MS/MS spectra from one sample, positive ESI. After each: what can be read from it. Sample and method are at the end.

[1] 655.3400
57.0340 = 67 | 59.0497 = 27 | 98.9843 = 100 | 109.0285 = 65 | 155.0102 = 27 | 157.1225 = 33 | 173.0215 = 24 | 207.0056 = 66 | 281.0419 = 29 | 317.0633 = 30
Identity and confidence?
Tentatively the lipid PI 21:1 (C30H55O13P, [M+H]+). Estimated probability 0.54. tR 5.3 min.
Annotated peaks: 317.0633 = C9H18O10P+; 281.0419 = C9H14O8P+; 207.0056 = C6H8O6P+; 173.0215 = C3H10O6P+; 157.1225 = C9H17O2+; 155.0102 = C3H8O5P+; 109.0285 = C6H5O2+; 98.9843 = H4O4P+; 59.0497 = C3H7O+; 57.0340 = C3H5O+

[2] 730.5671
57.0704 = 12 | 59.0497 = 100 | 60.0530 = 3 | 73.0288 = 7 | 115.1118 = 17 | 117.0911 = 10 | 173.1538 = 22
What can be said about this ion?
Ion C37H80NO12+, likely [M+NH4]+ of C37H76O12; structure open. Estimated probability 0.80. tR 5.6 min.
Ranked candidates for C37H76O12 [M+NH4]+: 20% CCCCOCC(C)OCC(C)OCC(C)OCC(C)OCC(C)OCC(C)OCC(C)OCC(C)OCC(C)OCC(C)OCC(C)O; 11% CCCCOC(C)COC(C)COC(C)COC(C)COC(C)COC(C)COC(C)COC(C)COC(C)COC(C)COC(C)CO; 69% none of these
Annotated peaks: 173.1538 = C10H21O2+; 117.0911 = C6H13O2+; 115.1118 = C7H15O+; 73.0288 = C3H5O2+; 59.0497 = C3H7O+; 57.0704 = C4H9+

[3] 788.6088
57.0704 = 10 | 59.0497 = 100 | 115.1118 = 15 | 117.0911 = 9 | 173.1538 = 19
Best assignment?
Ion C40H86NO13+, likely [M+NH4]+ of C40H82O13; structure open. Class: Organooxygen compounds. Estimated probability 0.88. tR 5.7 min.
Ranked candidates for C40H82O13 [M+NH4]+: 40% CCCCOCC(C)OCC(C)OCC(C)OCC(C)OCC(C)OCC(C)OCC(C)OCC(C)OCC(C)OCC(C)OCC(C)OCC(C)O; 26% CCCCOC(C)COC(C)COC(C)COC(C)COC(C)COC(C)COC(C)COC(C)COC(C)COC(C)COC(C)COC(C)CO; 34% none of these
Annotated peaks: 173.1538 = C10H21O2+; 117.0911 = C6H13O2+; 115.1118 = C7H15O+; 59.0497 = C3H7O+; 57.0704 = C4H9+

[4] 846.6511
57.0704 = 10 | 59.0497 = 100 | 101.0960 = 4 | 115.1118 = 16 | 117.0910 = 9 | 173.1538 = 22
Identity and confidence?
Low-mass fragments fit 173.1538 C10H21O2+, 117.0910 C6H13O2+, 115.1118 C7H15O+, 59.0497 C3H7O+, 57.0704 C4H9+. tR 5.8 min.

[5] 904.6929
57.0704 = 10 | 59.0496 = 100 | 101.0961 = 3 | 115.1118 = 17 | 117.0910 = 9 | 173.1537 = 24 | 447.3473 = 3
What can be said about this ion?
Ion formula probably C46H98NO15+. Estimated probability 0.59. tR 5.8 min.
Ranked candidates for C46H94O15 [M+NH4]+: 30% CCCCOCC(C)OCC(C)OCC(C)OCC(C)OCC(C)OCC(C)OCC(C)OCC(C)OCC(C)OCC(C)OCC(C)OCC(C)OCC(C)OCC(C)O; 16% CCCCOC(C)COC(C)COC(C)COC(C)COC(C)COC(C)COC(C)COC(C)COC(C)COC(C)COC(C)COC(C)COC(C)COC(C)CO; 54% none of these
Annotated peaks: 173.1537 = C10H21O2+; 117.0910 = C6H13O2+; 115.1118 = C7H15O+; 59.0496 = C3H7O+; 57.0704 = C4H9+

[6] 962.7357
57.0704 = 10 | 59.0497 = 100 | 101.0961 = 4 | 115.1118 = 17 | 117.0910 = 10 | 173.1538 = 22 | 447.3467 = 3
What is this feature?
Low-mass fragments fit 173.1538 C10H21O2+, 117.0910 C6H13O2+, 115.1118 C7H15O+, 59.0497 C3H7O+, 57.0704 C4H9+. tR 5.9 min.

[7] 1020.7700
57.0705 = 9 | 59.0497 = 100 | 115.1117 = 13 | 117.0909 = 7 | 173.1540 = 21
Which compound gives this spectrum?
Low-mass fragments fit 173.1540 C10H21O2+, 59.0497 C3H7O+, 57.0705 C4H9+. tR 6.0 min.

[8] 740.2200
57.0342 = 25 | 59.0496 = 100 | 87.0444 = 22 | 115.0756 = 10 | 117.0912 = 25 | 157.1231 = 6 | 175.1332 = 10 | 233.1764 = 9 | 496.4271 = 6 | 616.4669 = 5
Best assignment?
Low-mass fragments fit 157.1231 C9H17O2+, 117.0912 C6H13O2+, 115.0756 C6H11O2+, 87.0444 C4H7O2+, 59.0496 C3H7O+, 57.0342 C3H5O+. Candidate ion formulas, none certain: C36H38NO16+ (score 0.32, explains 85%). tR 6.5 min.

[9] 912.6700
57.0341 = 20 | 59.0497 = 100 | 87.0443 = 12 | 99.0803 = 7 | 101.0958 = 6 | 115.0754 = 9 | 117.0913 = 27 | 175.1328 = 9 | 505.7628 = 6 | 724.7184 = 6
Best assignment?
Low-mass fragments fit 117.0913 C6H13O2+, 115.0754 C6H11O2+, 87.0443 C4H7O2+, 59.0497 C3H7O+, 57.0341 C3H5O+. tR 6.8 min.

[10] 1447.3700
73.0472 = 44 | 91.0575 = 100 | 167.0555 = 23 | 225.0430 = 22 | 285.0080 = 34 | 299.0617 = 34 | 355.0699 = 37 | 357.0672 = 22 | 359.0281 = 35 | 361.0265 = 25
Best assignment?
Likely siloxane background ion. Estimated probability 0.95. tR 7.0 min.

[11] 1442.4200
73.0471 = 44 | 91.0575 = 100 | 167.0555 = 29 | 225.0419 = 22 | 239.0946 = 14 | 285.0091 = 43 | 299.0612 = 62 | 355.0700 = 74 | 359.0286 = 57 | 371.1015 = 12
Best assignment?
Likely siloxane background ion. Estimated probability 0.95. tR 7.1 min.

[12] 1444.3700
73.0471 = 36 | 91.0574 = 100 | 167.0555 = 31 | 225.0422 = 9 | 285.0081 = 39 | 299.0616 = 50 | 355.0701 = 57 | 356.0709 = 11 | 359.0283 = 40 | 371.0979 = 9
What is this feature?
Likely siloxane background ion. Estimated probability 0.95. tR 7.7 min.

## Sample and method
Organism or sample type: Mus musculus
Instrument: Q Exactive
Preparation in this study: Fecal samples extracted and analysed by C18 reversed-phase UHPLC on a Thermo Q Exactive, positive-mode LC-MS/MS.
Material: feces
Medium: regular chow diet
Method: C18 RP UHPLC, Q Exactive, positive mode
Treatment: sleep disruption
Time: day 4 of sleep disruption
Strain: C57BL/6N
Latitude and longitude as deposited: 42.06 N, 87.67 W
Project: ONR MouseStudy
Accession: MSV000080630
